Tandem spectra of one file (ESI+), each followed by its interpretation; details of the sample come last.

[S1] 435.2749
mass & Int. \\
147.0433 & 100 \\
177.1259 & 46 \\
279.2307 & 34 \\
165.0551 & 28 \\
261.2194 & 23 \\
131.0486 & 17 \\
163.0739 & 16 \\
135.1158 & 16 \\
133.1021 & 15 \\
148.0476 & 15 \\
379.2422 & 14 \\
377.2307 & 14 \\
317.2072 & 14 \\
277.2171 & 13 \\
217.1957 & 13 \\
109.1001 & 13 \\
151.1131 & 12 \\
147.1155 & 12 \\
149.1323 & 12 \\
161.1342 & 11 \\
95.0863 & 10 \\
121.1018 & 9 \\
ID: Best ion formula, uncertain: C25H39O6+. RT = 387 s.
Assigned peaks: 377.2307 C22H33O5+ loss of C3H6O; 279.2307 C18H31O2+; 277.2171 C18H29O2+; 217.1957 C16H25+; 165.0551 C9H9O3+; 149.1323 C11H17+; 147.0433 C9H7O2+; 135.1158 C10H15+; 131.0486 C9H7O+; 121.1018 C9H13+; 95.0863 C7H11+

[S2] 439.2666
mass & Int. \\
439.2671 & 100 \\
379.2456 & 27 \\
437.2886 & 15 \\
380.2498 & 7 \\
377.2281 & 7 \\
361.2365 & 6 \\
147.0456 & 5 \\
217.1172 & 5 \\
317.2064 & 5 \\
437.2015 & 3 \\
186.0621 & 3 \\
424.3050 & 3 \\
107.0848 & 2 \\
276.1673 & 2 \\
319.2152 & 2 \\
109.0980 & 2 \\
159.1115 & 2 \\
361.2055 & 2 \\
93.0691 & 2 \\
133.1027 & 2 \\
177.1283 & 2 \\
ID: Best ion formula, uncertain: C22H40NaO7+. RT = 389 s

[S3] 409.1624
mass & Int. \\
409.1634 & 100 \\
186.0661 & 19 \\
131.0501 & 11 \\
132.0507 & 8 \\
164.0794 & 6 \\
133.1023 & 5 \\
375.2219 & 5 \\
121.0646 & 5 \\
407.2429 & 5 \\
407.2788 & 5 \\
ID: Best ion formula, uncertain: C22H26NaO6+. Another ion of the same compound would help confirm this. RT = 389 s

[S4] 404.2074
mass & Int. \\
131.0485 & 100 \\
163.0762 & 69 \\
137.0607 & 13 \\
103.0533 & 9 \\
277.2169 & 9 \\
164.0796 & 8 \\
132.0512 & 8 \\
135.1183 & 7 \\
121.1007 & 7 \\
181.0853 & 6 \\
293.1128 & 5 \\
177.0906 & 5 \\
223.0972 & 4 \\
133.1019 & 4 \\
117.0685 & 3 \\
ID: Best ion formula, uncertain: C22H30NO6+. RT = 391 s.
Assigned peaks: 223.0972 C12H15O4+; 181.0853 C10H13O3+; 177.0906 C11H13O2+; 163.0762 C10H11O2+; 133.1019 C10H13+; 131.0485 C9H7O+; 121.1007 C9H13+; 103.0533 C8H7+

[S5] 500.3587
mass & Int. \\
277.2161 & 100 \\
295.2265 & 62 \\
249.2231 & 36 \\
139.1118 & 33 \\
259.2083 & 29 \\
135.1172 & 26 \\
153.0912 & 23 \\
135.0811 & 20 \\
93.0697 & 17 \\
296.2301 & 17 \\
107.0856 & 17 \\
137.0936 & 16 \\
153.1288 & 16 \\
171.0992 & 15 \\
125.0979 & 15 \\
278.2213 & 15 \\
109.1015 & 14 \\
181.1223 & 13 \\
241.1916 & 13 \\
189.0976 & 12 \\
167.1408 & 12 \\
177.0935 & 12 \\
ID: Best ion formula, uncertain: C27H50NO7+. RT = 394 s.
Assigned peaks: 295.2265 C18H31O3+; 277.2161 C18H29O2+; 181.1223 C11H17O2+; 153.0912 C9H13O2+; 139.1118 C9H15O+; 135.1172 C10H15+; 135.0811 C9H11O+; 109.1015 C8H13+; 107.0856 C8H11+; 93.0697 C7H9+

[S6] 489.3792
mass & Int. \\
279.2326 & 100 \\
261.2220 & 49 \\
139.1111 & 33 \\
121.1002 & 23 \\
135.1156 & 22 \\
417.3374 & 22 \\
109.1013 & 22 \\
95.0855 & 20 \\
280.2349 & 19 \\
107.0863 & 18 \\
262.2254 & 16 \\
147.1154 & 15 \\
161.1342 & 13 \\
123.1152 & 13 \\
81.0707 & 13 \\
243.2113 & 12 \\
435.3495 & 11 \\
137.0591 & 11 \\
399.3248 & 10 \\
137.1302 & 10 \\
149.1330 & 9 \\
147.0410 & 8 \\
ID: Fragments with one fitting formula: 149.1330 C11H17+, 109.1013 C8H13+, 95.0855 C7H11+. RT = 396 s

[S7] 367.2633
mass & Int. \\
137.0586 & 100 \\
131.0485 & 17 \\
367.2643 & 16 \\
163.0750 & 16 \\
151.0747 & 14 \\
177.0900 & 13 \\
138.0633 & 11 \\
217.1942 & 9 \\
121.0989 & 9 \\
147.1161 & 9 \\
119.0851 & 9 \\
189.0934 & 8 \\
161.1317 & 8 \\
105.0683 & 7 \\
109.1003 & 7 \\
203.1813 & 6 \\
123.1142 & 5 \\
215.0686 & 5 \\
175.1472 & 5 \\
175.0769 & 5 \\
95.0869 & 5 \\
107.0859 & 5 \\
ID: Fragments with one fitting formula: 147.1161 C11H15+, 119.0851 C9H11+. RT = 402 s

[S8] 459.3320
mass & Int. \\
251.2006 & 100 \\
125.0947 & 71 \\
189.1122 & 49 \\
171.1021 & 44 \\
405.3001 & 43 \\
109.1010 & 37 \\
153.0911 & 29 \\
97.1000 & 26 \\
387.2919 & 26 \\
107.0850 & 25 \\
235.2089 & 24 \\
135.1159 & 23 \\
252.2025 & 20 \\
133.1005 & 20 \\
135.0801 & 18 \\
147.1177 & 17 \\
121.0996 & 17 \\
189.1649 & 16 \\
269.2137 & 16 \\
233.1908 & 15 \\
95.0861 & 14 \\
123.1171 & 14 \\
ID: Losses from the precursor: 3 H2O to 405.3001. Fragments with one fitting formula: 171.1021 C9H15O3+, 135.0801 C9H11O+, 133.1005 C10H13+, 123.1171 C9H15+, 109.1010 C8H13+, 107.0850 C8H11+, 95.0861 C7H11+. RT = 402 s

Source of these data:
Source given for the study: food metagenome
Acquired on: maXis
Preparation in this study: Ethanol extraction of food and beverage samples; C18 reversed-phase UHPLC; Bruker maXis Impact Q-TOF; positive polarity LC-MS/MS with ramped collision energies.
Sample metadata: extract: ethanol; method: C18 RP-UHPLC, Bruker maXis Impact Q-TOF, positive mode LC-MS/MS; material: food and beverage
Title: Global Foodomics dataset 3500
Keywords: food
